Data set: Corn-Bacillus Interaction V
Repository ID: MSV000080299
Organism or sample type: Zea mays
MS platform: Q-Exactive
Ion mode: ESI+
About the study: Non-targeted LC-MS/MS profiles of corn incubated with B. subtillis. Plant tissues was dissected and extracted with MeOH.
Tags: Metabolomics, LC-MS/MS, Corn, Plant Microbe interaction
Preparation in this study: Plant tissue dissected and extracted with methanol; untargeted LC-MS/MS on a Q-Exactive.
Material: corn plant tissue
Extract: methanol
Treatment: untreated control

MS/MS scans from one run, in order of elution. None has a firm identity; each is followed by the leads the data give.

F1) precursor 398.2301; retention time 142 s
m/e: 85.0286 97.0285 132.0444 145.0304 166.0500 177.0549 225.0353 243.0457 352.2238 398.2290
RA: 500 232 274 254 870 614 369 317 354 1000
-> Neutral losses: CH2O2 to 352.2238. Fragments with one fitting formula: 97.0285 C5H5O2+, 85.0286 C4H5O2+. Tentative formulas, best first: C19H32N3O6+ (score 0.33, explains 69%). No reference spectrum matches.

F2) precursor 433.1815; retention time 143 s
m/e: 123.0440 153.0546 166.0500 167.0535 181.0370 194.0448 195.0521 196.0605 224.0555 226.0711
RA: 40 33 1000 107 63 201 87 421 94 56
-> Ion C18H29N2O10+, likely [M+NH4]+ of C18H25NO10; structure open. Estimated probability 0.81.
Assigned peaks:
226.0711 C10H12NO5+
224.0555 C10H10NO5+
196.0605 C9H10NO4+
194.0448 C9H8NO4+
166.0500 C8H8NO3+

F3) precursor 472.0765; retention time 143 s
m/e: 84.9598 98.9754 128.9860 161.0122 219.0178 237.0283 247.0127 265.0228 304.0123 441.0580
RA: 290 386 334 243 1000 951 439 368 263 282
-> Reads as metal adduct ion. Estimated probability 0.78.

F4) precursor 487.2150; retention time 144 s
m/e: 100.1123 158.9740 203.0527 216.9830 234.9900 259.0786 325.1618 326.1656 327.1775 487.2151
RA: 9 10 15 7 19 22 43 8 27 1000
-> Neutral losses: C6H10O5 to 325.1618. Fragments with one fitting formula: 100.1123 C6H14N+. No formula scored well. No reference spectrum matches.

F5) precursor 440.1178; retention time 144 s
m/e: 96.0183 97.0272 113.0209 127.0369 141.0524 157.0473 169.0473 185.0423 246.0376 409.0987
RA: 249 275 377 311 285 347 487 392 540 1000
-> Ion C17H23NNaO11+, likely [M+Na]+ of C17H23NO11; structure open. Estimated probability 0.77.
Assigned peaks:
409.0987 C16H20NNaO10+•
246.0376 C10H9NNaO5+
185.0423 C6H10NaO5+
169.0473 C6H10NaO4+
157.0473 C5H10NaO4+
141.0524 C5H10NaO3+
127.0369 C4H8NaO3+
113.0209 C3H6NaO3+
Ranked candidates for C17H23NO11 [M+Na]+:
HDM2BOA-glucoside, COc1ccc2c(c1OC)OC(OC1OC(CO)C(O)C(O)C1O)C(=O)N2OC (0.44)
none of these (0.56)

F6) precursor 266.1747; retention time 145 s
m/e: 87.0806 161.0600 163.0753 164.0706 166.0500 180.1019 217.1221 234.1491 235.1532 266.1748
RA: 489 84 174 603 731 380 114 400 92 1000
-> Ion C15H24NO3+, likely [M+H]+ of C15H23NO3; structure open. Estimated probability 0.77.
Assigned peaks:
266.1748 C15H24NO3+ precursor
234.1491 C14H20NO2+ (loss of CH4O)
217.1221 C14H17O2+ (loss of CH7NO)
180.1019 C10H14NO2+ (loss of C5H10O)
166.0500 C8H8NO3+
164.0706 C9H10NO2+
163.0753 C10H11O2+
87.0806 C5H11O+

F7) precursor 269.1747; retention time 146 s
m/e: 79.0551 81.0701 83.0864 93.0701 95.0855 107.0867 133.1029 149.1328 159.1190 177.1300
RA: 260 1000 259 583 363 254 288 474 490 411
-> Fragments with one fitting formula: 149.1328 C11H17+, 95.0855 C7H11+, 93.0701 C7H9+, 83.0864 C6H11+, 81.0701 C6H9+, 79.0551 C6H7+. No formula scored well. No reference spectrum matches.

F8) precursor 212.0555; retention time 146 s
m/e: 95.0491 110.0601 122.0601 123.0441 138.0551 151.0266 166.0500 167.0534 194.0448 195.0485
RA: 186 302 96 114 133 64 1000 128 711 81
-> Likely DIMBOA, COc1ccc2c(c1)OC(O)C(=O)N2O (C9H9NO5, [M+H]+). Estimated probability 0.79.
Assigned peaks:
194.0448 C9H8NO4+ (loss of H2O)
166.0500 C8H8NO3+ (loss of CH2O2)
138.0551 C7H8NO2+ (loss of C2H2O3)
123.0441 C7H7O2+ (loss of C2H3NO3)
122.0601 C7H8NO+ (loss of C2H2O4)
110.0601 C6H8NO+
95.0491 C6H7O+
Ranked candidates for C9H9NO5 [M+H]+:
DIMBOA, COc1ccc2c(c1)OC(O)C(=O)N2O (0.79)
none of these (0.21)

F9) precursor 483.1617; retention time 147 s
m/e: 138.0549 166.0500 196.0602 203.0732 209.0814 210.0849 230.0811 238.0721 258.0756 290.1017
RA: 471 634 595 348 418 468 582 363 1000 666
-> No formula scored well. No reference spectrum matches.

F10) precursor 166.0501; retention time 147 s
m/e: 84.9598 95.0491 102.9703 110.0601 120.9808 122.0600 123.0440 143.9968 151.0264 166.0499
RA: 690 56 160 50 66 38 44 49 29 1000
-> The ion is C8H8NO3+. Possibly formed in the source.

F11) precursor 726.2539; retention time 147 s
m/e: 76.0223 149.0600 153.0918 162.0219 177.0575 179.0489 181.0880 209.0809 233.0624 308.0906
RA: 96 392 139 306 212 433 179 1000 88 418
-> Best ion formula, uncertain: C32H44N3O14S+. Estimated probability 0.84.
Assigned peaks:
209.0809 C11H13O4+
162.0219 C5H8NO3S+
153.0918 C9H13O2+
149.0600 C9H9O2+
76.0223 C2H6NS+
Ranked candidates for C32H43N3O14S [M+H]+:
COc1cc(C(SCC(NC(=O)CCC(N)C(=O)O)C(=O)NCC(=O)O)C(CO)Oc2c(OC)cc(C=CCO)cc2OC)cc(OC)c1O (in silico) (0.12)
none of these (0.88)

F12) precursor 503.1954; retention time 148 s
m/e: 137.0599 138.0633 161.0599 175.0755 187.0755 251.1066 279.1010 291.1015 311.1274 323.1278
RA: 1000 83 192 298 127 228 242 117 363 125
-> Tentative formulas, best first: C25H32N2O7P+ (score 0.14, explains 94%). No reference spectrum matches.

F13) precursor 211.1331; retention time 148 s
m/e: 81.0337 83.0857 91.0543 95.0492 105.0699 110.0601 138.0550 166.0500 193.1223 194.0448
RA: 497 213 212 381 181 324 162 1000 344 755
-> The ion is C12H19O3+. Estimated probability 0.99.
Assigned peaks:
193.1223 C12H17O2+ (loss of H2O)
105.0699 C8H9+
95.0492 C6H7O+
91.0543 C7H7+
83.0857 C6H11+
81.0337 C5H5O+

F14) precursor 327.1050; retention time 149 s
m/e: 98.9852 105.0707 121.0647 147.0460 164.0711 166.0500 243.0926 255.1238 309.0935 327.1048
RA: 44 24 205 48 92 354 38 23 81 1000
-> Neutral losses: H2O to 309.0935. Fragments with one fitting formula: 105.0707 C8H9+. No formula scored well. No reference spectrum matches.

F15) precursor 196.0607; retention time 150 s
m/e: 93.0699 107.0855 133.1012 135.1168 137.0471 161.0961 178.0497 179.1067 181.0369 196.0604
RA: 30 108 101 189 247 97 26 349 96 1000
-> Ion C9H10NO4+, likely [M+H]+ of C9H9NO4; structure open.

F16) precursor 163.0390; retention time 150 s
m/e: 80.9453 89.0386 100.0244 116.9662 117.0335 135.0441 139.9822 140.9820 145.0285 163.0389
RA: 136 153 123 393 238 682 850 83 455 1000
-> Best ion formula, uncertain: C9H7O3+. Estimated probability 0.81.
Assigned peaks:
163.0389 C9H7O3+ precursor
145.0285 C9H5O2+ (loss of H2O)
135.0441 C8H7O2+ (loss of CO)
117.0335 C8H5O+ (loss of CH2O2)
89.0386 C7H5+ (loss of C2H2O3)
Ranked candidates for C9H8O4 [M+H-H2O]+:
Caffeic acid, O=C(O)C=Cc1ccc(O)c(O)c1 (0.30)
none of these (0.70)

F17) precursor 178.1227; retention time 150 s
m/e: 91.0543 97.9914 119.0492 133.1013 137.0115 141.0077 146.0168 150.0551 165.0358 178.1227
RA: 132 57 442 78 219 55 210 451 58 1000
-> Best ion formula, uncertain: C11H16NO+.

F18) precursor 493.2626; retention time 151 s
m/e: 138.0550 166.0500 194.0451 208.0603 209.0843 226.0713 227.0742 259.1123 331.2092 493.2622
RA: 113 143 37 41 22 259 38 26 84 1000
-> Best ion formula, uncertain: C21H42NaO11+. This scan alone may not settle the call.

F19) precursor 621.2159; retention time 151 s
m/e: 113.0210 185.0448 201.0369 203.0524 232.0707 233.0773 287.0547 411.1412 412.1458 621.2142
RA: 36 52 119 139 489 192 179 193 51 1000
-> Ion C28H38NaO14+, likely [M+Na]+ of C28H38O14; structure open. This scan alone may not settle the call. Estimated probability 0.92.
Assigned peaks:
621.2142 C28H38NaO14+ precursor
411.1412 C21H24NaO7+
287.0547 C15H11O6+
232.0707 C11H13NaO4+•
203.0524 C6H12NaO6+
201.0369 C6H10NaO6+
185.0448 C8H9O5+
113.0210 C3H6NaO3+
Ranked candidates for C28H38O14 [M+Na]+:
COc1cc(C(OC2OC(CO)C(O)C(O)C2O)C(CO)Oc2c(OC)cc(C=CCO)cc2OC)cc(OC)c1O (0.07)
COc1cc(C(O)C(COC2OC(CO)C(O)C(O)C2O)Oc2c(OC)cc(CC=CO)cc2OC)cc(OC)c1O (0.07)
none of these (0.86)

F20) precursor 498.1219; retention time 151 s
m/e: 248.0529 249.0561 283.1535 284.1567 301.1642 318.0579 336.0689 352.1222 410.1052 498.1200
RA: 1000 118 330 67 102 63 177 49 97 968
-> Best ion formula, uncertain: C19H25NNaO13+. Estimated probability 0.51.
Assigned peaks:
498.1200 C19H25NNaO13+ precursor
410.1052 C16H21NNaO10+ (loss of C3H4O3)
336.0689 C13H15NNaO8+
318.0579 C13H13NNaO7+
283.1535 C15H23O5+
248.0529 C10H11NNaO5+

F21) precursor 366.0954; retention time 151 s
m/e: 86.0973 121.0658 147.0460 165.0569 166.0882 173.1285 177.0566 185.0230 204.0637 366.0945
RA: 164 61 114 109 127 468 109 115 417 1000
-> Ion C18H17NNaO6+, likely [M+Na]+ of C18H17NO6; structure open.

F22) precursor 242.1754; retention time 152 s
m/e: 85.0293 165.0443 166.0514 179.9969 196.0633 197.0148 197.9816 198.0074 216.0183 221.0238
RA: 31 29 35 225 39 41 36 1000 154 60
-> Best ion formula, uncertain: C13H24NO3+. Much of the strong signal is not assigned to this ion.

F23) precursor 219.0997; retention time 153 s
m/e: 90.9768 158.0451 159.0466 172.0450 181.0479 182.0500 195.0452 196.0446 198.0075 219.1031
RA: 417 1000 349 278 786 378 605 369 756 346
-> The ion is C11H16NaO3+. Another ion of the same compound would help confirm this. Much of the strong signal is not assigned to this ion.

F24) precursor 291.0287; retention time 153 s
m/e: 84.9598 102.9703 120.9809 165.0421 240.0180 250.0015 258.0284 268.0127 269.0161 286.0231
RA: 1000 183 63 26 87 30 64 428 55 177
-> Probably not a sample metabolite as such: calcium adduct ion, CaC11H11N2O5+. Estimated probability 0.65.

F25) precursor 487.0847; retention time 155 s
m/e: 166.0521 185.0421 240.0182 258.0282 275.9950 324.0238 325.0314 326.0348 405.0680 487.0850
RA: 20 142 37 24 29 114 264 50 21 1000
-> Tentatively Hyperoside, O=c1c(OC2OC(CO)C(O)C(O)C2O)c(-c2ccc(O)c(O)c2)oc2cc(O)cc(O)c12 or a related isomer (C21H20O12, [M+Na]+). Estimated probability 0.62.
Assigned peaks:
487.0850 C21H20NaO12+ precursor
325.0314 C15H10NaO7+
324.0238 C15H9NaO7+•
185.0421 C6H10NaO5+
Ranked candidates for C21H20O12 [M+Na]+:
Hyperoside, O=c1c(OC2OC(CO)C(O)C(O)C2O)c(-c2ccc(O)c(O)c2)oc2cc(O)cc(O)c12 (0.62)
Isoquercitroside, O=c1c(OC2OC(C(O)CO)C(O)C2O)c(-c2ccc(O)c(O)c2)oc2cc(O)cc(O)c12 (0.08)
none of these (0.30)

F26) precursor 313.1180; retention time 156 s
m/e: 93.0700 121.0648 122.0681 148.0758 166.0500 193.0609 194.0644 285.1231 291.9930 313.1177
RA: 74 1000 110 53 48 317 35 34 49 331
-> Ion C17H17N2O4+, likely [M+H]+ of C17H16N2O4; structure open. This scan alone may not settle the call. Estimated probability 0.80.
Assigned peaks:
313.1177 C17H17N2O4+ precursor
193.0609 C9H9N2O3+
166.0500 C8H8NO3+
148.0758 C9H10NO+
121.0648 C8H9O+
93.0700 C7H9+
Ranked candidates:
O=C1COc2cc(C(=O)NC3CCCc4occc43)ccc2N1 as [M+H]+ (0.09)
Miraxanthin-III, O=C(O)C1=CC(=CC=NCCc2ccc(O)cc2)CC(C(=O)O)N1 as [M+H-H2O]+ (0.04)
O=C(C=Cc1ccc([N+](=O)[O-])cc1)NCCc1ccc(O)cc1 as [M+H]+ (0.03)
none of these (0.84)

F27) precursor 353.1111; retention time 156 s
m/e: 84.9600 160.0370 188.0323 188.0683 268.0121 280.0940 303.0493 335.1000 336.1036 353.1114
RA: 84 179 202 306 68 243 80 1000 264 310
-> Neutral losses: H2O to 335.1000. Tentative formulas, best first: C17H16F3N2O3+ (score 0.78, explains 68%); C17H18N2NaO5+ (score 0.16, explains 65%). If right, neutral C17H15F3N2O3, [M+H]+. If C17H16F3N2O3+: main product ions: 335.1000 C17H14F3N2O2+, 280.0940 C15H13F3NO+, 188.0683 C9H9F3N+, 188.0323 C8H5F3NO+, 160.0370 C7H5F3N+. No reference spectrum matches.

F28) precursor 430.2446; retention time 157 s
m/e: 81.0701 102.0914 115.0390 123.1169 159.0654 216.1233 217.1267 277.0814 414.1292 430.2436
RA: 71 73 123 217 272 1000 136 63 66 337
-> Likely COC(=O)CCC(=O)OCCN1C(C)(C)CC(OC(=O)CCC(=O)OC)CC1(C)C (C21H35NO8, [M+H]+). Estimated probability 0.78.
Assigned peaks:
430.2436 C21H36NO8+ precursor
216.1233 C10H18NO4+
159.0654 C7H11O4+
123.1169 C9H15+
115.0390 C5H7O3+
102.0914 C5H12NO+
81.0701 C6H9+
Ranked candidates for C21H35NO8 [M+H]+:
COC(=O)CCC(=O)OCCN1C(C)(C)CC(OC(=O)CCC(=O)OC)CC1(C)C (0.78)
none of these (0.22)

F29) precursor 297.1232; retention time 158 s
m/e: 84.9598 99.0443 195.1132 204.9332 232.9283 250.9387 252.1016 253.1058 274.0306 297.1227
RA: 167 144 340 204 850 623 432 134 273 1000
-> Best ion formula, uncertain: C17H17N2O3+. Another ion of the same compound would help confirm this.

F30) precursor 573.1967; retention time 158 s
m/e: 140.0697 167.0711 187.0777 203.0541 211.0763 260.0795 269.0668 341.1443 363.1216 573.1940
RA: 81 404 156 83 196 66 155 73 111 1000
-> Ion C27H34NaO12+, likely [M+Na]+ of C27H34O12; structure open. This scan alone may not settle the call. Estimated probability 0.81.
Assigned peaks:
573.1940 C27H34NaO12+ precursor
363.1216 C20H20NaO5+
341.1443 C13H25O10+
269.0668 C12H13O7+
211.0763 C14H11O2+
167.0711 C9H11O3+

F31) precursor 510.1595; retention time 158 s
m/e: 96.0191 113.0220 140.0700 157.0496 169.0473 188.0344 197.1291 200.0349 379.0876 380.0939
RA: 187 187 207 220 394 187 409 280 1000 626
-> Best ion formula, uncertain: C23H28NO12+. This scan alone may not settle the call. Estimated probability 0.59.
Assigned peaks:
380.0939 C14H20O12+•
379.0876 C14H19O12+
200.0349 C11H6NO3+
188.0344 C10H6NO3+
157.0496 C7H9O4+
140.0700 C7H10NO2+

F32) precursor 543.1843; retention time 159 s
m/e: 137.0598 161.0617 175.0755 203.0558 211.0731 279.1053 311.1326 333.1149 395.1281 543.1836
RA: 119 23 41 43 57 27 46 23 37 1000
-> Tentatively COc1cc(C2Oc3c(OC)cc(C=CCOC4OC(CO)C(O)C(O)C4O)cc3C2CO)ccc1O or a related isomer (C26H32O11, [M+Na]+). Estimated probability 0.50.
Assigned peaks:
543.1836 C26H32NaO11+ precursor
333.1149 C12H22NaO9+
311.1326 C12H23O9+
279.1053 C9H20NaO8+
211.0731 C12H12NaO2+
203.0558 C8H11O6+
175.0755 C11H11O2+
137.0598 C8H9O2+

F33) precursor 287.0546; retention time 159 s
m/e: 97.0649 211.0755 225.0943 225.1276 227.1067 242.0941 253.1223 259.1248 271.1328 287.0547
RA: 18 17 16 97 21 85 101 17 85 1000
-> Best ion formula, uncertain: C15H11O6+. This scan alone may not settle the call.

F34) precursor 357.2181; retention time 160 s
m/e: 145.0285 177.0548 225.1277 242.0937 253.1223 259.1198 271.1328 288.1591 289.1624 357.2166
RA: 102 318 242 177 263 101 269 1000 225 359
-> Tentative formulas, best first: C21H29N2O3+ (score 0.88, explains 76%). If right, neutral C21H28N2O3, [M+H]+. If C21H29N2O3+: fragments: 288.1591 C17H22NO3+, 271.1328 C17H19O3+, 253.1223 C17H17O2+, 225.1277 C16H17O+, 177.0548 C10H9O3+, 145.0285 C9H5O2+. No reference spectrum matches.
